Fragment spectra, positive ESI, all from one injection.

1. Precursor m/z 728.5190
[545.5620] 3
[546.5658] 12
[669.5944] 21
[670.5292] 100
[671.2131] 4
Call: C38H76NNaO8P+; most likely C38H76NO8P as [M+Na]+. No structure assigned. A better scan would help confirm this. Retention 3084 s.

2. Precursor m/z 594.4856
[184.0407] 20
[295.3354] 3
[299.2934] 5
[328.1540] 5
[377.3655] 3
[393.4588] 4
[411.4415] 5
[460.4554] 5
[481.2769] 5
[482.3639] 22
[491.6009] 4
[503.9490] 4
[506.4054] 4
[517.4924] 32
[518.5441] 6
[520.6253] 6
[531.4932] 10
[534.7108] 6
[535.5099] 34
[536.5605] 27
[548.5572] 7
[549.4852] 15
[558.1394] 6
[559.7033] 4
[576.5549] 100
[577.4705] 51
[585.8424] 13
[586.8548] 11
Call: Ion formula C32H69NO6P+; adduct and structure open. A better scan would help confirm this. Some main peaks are unassigned, so the spectrum may be mixed. Retention 2987 s.

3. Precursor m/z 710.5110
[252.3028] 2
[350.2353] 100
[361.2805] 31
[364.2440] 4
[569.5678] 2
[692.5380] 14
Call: Ion formula C40H73NO7P+; adduct and structure open. A better scan would help confirm this. Retention 3231 s.

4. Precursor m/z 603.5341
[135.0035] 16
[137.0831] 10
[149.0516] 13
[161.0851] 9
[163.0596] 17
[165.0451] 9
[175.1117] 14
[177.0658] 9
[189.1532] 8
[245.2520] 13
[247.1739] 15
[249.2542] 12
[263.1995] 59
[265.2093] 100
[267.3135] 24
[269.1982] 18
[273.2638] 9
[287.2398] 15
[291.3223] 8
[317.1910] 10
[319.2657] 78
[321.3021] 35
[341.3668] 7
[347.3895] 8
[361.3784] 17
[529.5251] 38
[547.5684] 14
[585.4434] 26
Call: Ion formula C39H71O4+; adduct and structure open. A better scan would help confirm this. Retention 3003 s.

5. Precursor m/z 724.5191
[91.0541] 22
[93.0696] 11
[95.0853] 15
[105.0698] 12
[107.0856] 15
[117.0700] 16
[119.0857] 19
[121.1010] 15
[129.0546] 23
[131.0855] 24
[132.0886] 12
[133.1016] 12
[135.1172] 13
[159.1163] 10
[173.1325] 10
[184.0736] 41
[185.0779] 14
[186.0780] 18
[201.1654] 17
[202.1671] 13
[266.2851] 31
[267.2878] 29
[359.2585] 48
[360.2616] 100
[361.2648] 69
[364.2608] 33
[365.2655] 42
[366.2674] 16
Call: Ion formula C41H73NO7P+; adduct and structure open. Likely class: Glycerophospholipids. What was isolated is the M+2 isotope of that ion. Retention 3196 s.

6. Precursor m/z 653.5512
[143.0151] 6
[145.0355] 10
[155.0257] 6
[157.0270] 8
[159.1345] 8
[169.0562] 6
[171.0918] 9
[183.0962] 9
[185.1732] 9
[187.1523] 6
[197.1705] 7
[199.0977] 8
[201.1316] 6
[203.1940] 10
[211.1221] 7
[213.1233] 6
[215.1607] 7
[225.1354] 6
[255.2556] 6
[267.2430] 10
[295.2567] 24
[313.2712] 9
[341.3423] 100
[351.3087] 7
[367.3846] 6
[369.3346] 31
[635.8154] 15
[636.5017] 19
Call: Ion formula C43H73O4+; adduct and structure open. A better scan would help confirm this. Retention 3101 s.

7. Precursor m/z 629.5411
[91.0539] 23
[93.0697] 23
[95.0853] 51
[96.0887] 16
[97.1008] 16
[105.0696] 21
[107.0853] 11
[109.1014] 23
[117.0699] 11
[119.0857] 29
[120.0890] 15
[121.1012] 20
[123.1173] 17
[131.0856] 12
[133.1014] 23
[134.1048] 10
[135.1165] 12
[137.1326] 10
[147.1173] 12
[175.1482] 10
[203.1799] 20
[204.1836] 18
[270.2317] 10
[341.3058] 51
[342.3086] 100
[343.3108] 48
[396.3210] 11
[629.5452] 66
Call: Tentative composition C41H71O4+. What was isolated is the M+2 isotope of that ion. Retention 2993 s.

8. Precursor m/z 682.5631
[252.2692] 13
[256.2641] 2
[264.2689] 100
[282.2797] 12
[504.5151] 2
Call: Likely the lipid HexCer 34:1;O2 (C40H77NO8, [M+H-H2O]+). Retention 3142 s.
Fragment ions: 252.2692: C17H34N+ | 264.2689: C18H34N+ | 282.2797: C18H36NO+

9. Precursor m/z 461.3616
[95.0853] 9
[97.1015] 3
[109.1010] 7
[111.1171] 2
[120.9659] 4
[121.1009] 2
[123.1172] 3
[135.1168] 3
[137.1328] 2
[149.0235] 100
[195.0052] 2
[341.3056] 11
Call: C29H49O4+; most likely C29H48O4 as [M+H]+. No structure assigned. Likely class: Benzene and substituted derivatives. Retention 3097 s.
Ranked candidates for C29H48O4 [M+H]+: 1-O-decyl 2-O-undecyl benzene-1,2-dicarboxylate, CCCCCCCCCCCOC(=O)c1ccccc1C(=O)OCCCCCCCCCC, p=0.19 | 2-henicosoxycarbonylbenzoic acid, CCCCCCCCCCCCCCCCCCCCCOC(=O)c1ccccc1C(=O)O, p=0.07 | 1-O-decyl 2-O-(9-methyldecyl) benzene-1,2-dicarboxylate, CCCCCCCCCCOC(=O)c1ccccc1C(=O)OCCCCCCCCC(C)C, p=0.03 | something else, p=0.71
Fragment ions: 95.0853: C7H11+ | 109.1010: C8H13+ | 149.0235: C8H5O3+ | 341.3056: C21H41O3+ (loss of C8H8O)

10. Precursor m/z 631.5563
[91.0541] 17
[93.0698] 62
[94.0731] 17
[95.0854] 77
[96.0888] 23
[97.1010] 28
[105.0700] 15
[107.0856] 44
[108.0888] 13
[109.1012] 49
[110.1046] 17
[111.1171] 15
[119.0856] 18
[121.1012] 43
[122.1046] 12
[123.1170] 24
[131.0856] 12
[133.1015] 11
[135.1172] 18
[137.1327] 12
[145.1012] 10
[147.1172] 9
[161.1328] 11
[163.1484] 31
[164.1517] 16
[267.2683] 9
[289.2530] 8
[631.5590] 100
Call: Ranked ion formulas (unconfirmed): C43H71N2O+ 0.19. Small ions: 163.1484 C12H19+, 161.1328 C12H17+, 147.1172 C11H15+, 145.1012 C11H13+, 137.1327 C10H17+, 135.1172 C10H15+, 133.1015 C10H13+, 131.0856 C10H11+, 123.1170 C9H15+, 121.1012 C9H13+, 119.0856 C9H11+, 111.1171 C8H15+, 109.1012 C8H13+, 107.0856 C8H11+, 105.0700 C8H9+, 97.1010 C7H13+, 95.0854 C7H11+, 93.0698 C7H9+, 91.0541 C7H7+. Often a marker: 91.0541 (benzyl or tropylium); isomers are possible. Retention 3086 s.

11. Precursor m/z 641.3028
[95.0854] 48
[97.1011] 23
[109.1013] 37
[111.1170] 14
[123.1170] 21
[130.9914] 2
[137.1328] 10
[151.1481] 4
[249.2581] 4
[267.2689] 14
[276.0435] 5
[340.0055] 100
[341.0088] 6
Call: Small ions: 137.1328 C10H17+, 123.1170 C9H15+, 111.1170 C8H15+, 109.1013 C8H13+, 97.1011 C7H13+, 95.0854 C7H11+. Retention 3175 s.

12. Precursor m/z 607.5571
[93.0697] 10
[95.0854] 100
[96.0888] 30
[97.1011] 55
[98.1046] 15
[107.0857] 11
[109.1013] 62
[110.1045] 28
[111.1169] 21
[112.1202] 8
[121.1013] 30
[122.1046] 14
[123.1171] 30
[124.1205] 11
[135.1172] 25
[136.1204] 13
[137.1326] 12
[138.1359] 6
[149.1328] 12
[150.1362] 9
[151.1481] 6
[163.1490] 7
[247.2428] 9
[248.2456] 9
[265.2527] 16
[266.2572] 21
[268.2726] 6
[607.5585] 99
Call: Tentative composition C39H73O4+. What was isolated is the M+2 isotope of that ion. Retention 3158 s.

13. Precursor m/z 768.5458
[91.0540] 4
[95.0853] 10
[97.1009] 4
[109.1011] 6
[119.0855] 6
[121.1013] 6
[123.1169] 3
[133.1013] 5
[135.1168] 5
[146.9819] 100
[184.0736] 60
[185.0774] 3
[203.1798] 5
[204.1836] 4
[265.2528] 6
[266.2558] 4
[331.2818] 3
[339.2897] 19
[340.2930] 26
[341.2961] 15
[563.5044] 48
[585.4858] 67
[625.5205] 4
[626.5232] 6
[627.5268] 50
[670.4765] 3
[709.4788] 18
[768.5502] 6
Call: Precursor loses C2H8NO4P to 627.5268. Small ions: 135.1168 C10H15+, 121.1013 C9H13+, 119.0855 C9H11+, 109.1011 C8H13+, 95.0853 C7H11+. Retention 3247 s.

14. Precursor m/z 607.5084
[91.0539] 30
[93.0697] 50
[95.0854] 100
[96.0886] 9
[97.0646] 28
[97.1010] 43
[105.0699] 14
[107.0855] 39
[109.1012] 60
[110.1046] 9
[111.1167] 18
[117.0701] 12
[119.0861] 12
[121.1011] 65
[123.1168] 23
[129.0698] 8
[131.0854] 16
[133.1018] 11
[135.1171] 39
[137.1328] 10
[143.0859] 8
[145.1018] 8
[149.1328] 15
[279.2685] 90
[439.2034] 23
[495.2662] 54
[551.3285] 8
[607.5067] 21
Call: Tentative composition C41H67O3+. Retention 3283 s.
Fragment ions: 91.0539: C7H7+ | 93.0697: C7H9+ | 95.0854: C7H11+ | 97.0646: C6H9O+ | 97.1010: C7H13+ | 105.0699: C8H9+ | 107.0855: C8H11+ | 109.1012: C8H13+ | 111.1167: C8H15+ | 117.0701: C9H9+ | 119.0861: C9H11+ | 121.1011: C9H13+ | 123.1168: C9H15+ | 129.0698: C10H9+ | 131.0854: C10H11+ | 133.1018: C10H13+ | 135.1171: C10H15+ | 137.1328: C10H17+ | 143.0859: C11H11+ | 145.1018: C11H13+ | 149.1328: C11H17+ | 279.2685: C19H35O+ | 607.5067: C41H67O3+ (precursor)

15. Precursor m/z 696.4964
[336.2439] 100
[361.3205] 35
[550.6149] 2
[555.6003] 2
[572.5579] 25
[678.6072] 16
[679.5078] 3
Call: A weak lead: PE 34:3, C39H72NO8P, [M+H-H2O]+. Retention 3111 s.

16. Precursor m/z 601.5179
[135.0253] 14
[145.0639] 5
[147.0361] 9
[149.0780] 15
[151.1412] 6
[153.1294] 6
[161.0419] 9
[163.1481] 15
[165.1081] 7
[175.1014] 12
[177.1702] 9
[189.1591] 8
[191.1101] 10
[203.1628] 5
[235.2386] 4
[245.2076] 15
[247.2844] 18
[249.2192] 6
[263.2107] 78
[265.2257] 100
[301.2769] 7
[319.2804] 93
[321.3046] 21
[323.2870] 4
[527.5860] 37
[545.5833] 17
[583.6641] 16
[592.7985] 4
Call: Tentative composition C39H69O4+. A better scan would help confirm this. Retention 3267 s.

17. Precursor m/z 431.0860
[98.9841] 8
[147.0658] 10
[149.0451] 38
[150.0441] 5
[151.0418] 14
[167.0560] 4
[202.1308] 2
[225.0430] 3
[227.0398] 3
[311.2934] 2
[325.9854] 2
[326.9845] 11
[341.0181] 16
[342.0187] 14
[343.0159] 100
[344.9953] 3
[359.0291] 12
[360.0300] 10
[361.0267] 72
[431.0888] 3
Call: Likely metal adduct ion. Retention 3023 s.

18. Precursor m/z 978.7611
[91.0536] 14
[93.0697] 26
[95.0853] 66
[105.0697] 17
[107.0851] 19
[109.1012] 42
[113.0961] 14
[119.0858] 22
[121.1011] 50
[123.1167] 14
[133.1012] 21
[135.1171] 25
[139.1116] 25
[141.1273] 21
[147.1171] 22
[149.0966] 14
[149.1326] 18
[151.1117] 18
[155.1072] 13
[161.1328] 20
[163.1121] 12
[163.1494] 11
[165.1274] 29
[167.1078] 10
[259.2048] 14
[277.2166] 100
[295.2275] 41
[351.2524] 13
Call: C57H104NO11+; most likely C57H100O11 as [M+NH4]+. No structure assigned. Retention 2971 s.
Fragment ions: 91.0536: C7H7+ | 93.0697: C7H9+ | 95.0853: C7H11+ | 105.0697: C8H9+ | 107.0851: C8H11+ | 109.1012: C8H13+ | 113.0961: C7H13O+ | 119.0858: C9H11+ | 121.1011: C9H13+ | 123.1167: C9H15+ | 133.1012: C10H13+ | 135.1171: C10H15+ | 139.1116: C9H15O+ | 141.1273: C9H17O+ | 147.1171: C11H15+ | 149.0966: C10H13O+ | 149.1326: C11H17+ | 151.1117: C10H15O+ | 155.1072: C9H15O2+ | 161.1328: C12H17+ | 163.1121: C11H15O+ | 165.1274: C11H17O+ | 167.1078: C10H15O2+ | 277.2166: C18H29O2+ | 295.2275: C18H31O3+ | 351.2524: C21H35O4+

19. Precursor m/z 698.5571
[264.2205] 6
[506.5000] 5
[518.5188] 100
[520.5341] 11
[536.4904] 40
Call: Ion formula C40H76NO8+; adduct and structure open. A better scan would help confirm this. Retention 3058 s.

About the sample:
Source: Homo sapiens
Instrument: LTQ Orbitrap Velos
Run details: material: Calu-3 2B4 cells; treatment: MERS-CoV delta16 mutant infection; method: lipidomics, positive mode; time: 0 hours
Data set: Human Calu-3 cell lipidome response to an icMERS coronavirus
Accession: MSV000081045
